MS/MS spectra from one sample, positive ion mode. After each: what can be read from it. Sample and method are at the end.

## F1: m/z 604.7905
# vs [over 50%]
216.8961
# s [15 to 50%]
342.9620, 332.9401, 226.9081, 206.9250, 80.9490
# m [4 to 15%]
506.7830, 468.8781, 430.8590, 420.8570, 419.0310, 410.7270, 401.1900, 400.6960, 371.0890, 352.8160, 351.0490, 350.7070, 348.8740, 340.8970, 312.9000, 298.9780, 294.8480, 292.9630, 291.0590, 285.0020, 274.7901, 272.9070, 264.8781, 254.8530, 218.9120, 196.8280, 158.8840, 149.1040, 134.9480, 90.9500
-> Likely inorganic or metal-containing ion. Elutes at 458 s.

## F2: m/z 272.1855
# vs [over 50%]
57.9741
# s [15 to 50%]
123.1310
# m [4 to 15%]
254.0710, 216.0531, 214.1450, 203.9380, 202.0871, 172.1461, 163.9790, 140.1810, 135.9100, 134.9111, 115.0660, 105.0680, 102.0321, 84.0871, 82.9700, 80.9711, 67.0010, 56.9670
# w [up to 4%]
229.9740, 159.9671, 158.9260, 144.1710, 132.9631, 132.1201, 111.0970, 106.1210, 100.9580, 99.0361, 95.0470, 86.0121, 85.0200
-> Composition C14H26NO4+; not identified further. A better scan would help confirm this. Much of the strong signal is not assigned to this ion. Elutes at 458 s.

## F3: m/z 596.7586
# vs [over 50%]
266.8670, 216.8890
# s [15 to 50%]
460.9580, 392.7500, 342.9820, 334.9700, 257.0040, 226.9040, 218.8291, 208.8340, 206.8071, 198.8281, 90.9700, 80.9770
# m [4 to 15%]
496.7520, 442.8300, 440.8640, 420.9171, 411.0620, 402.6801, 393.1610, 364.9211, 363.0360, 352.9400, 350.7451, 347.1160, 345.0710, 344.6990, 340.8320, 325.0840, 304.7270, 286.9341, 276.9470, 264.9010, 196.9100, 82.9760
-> Likely inorganic or metal-containing ion. Elutes at 458 s.

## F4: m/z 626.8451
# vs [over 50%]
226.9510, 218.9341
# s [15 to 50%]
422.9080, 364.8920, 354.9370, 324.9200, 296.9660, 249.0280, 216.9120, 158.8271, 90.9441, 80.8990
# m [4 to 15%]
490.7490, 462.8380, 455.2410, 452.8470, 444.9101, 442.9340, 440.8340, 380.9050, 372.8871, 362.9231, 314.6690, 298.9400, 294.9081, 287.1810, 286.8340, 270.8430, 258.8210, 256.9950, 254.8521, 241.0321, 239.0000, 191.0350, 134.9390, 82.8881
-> Likely inorganic or metal-containing ion. Elutes at 459 s.

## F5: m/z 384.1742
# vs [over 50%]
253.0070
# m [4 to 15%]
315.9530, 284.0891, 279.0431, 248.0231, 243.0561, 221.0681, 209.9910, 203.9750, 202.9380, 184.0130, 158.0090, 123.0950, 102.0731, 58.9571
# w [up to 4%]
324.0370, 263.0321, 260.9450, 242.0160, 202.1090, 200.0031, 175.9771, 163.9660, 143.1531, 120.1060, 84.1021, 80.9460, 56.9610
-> Tentative composition C21H26N3O2S+. A better scan would help confirm this. Much of the strong signal is not assigned to this ion. Elutes at 459 s.

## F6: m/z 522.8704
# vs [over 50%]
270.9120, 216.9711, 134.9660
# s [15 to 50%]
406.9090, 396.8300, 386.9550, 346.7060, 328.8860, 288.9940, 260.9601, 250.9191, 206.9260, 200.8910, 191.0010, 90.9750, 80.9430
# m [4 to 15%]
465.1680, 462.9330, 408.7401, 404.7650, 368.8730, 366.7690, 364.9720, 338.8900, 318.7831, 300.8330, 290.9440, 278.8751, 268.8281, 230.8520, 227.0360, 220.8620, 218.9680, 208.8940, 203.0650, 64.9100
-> Likely inorganic or metal-containing ion. Elutes at 459 s.

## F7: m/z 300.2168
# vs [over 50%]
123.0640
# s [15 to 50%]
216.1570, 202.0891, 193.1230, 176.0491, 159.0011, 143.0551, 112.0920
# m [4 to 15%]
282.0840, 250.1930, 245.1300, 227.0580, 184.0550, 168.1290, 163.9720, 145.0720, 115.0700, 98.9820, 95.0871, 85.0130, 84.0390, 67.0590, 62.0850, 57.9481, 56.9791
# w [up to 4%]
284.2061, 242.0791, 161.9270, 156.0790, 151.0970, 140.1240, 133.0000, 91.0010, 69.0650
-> Tentative composition C16H30NO4+. Much of the strong signal is not assigned to this ion. Elutes at 459 s.

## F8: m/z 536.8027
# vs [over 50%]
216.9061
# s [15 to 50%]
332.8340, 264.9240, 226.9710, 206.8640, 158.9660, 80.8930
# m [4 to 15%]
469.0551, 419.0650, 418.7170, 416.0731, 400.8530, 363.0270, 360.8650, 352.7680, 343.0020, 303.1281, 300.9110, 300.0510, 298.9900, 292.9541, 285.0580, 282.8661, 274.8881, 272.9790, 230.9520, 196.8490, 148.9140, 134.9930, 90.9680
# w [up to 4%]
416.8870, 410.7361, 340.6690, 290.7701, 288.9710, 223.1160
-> Likely inorganic or metal-containing ion. Elutes at 459 s.

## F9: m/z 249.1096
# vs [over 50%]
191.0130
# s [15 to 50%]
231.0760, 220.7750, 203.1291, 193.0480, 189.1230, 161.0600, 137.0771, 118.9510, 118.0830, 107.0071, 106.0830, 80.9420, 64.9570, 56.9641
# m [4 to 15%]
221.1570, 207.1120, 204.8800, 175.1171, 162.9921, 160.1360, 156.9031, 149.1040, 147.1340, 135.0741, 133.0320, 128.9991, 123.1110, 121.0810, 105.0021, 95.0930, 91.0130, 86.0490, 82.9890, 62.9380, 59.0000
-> Tentative composition C12H18NaO4+. Elutes at 459 s.

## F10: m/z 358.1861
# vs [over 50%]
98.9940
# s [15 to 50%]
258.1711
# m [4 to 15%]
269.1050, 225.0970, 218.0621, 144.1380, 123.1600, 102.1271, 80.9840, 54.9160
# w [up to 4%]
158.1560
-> Composition C17H28NO7+; not identified further. Likely class: Carboxylic acids and derivatives. A better scan would help confirm this. Elutes at 459 s.
Assigned peaks: 225.0970 = C8H17O7+

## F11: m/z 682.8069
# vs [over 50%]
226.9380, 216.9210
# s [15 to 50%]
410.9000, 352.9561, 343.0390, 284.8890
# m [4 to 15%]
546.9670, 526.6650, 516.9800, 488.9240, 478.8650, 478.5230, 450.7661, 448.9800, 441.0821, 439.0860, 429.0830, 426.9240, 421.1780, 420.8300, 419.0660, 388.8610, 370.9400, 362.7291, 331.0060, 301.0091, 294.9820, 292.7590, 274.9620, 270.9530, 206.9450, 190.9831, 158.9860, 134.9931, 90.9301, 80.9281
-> Likely inorganic or metal-containing ion. Elutes at 459 s.

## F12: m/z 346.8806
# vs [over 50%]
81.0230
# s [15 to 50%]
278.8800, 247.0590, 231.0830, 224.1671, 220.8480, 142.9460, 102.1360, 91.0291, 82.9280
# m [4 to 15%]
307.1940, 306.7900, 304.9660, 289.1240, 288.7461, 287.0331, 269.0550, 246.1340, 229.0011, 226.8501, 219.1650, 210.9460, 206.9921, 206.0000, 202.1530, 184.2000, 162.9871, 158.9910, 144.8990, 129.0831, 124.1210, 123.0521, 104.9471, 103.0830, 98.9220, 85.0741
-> Likely inorganic or metal-containing ion. A better scan would help confirm this. Elutes at 459 s.

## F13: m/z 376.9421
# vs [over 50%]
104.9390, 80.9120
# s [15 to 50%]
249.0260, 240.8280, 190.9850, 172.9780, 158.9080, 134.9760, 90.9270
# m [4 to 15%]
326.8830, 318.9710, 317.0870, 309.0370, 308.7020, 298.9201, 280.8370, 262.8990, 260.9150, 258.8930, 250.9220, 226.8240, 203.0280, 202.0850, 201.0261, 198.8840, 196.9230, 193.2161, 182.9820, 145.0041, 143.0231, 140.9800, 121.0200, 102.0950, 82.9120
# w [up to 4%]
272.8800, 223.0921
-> Likely inorganic or metal-containing ion. Elutes at 460 s.

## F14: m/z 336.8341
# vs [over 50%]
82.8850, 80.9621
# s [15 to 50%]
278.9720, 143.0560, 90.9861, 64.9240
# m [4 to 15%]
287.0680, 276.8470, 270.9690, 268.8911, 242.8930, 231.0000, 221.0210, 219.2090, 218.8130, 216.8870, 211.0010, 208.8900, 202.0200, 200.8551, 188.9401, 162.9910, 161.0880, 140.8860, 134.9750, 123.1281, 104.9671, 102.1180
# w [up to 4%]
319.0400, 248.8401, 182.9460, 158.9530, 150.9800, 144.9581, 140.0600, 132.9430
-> Likely inorganic or metal-containing ion. Elutes at 460 s.

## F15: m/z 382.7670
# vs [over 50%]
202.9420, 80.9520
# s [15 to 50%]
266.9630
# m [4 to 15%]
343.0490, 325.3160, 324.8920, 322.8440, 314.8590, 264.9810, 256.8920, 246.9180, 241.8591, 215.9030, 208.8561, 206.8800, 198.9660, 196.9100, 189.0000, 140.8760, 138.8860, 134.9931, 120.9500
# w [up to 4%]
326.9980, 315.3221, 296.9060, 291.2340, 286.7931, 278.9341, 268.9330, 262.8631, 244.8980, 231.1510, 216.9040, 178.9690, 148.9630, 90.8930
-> Likely inorganic or metal-containing ion. Elutes at 460 s.

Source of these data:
Source: Homo sapiens
Mass spectrometer: Orbitrap Eclipse
Study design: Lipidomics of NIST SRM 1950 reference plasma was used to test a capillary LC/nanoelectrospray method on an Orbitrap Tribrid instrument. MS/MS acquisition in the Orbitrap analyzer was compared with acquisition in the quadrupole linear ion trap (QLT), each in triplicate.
Method: MS/MS in quadrupole linear ion trap
Material: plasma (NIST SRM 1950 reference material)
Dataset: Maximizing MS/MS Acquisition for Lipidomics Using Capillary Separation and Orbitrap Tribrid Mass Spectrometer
Keywords: lipidomics, nanoLC, tribrid instrument
